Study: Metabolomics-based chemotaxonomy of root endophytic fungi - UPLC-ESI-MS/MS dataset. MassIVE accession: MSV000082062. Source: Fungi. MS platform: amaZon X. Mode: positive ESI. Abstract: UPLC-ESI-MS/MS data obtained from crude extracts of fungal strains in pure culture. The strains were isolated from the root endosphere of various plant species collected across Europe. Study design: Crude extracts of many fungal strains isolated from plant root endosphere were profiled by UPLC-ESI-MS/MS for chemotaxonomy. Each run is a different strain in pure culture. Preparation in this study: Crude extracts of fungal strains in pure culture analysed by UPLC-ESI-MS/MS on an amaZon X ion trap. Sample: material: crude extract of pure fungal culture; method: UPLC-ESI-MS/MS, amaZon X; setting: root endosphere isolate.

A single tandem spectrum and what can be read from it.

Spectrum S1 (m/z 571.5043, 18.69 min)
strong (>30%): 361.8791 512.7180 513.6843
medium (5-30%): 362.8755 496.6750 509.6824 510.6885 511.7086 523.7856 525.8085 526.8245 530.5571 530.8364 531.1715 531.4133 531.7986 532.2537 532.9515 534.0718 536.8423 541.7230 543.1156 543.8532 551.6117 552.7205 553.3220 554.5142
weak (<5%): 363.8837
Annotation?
Likely inorganic or metal-containing ion.
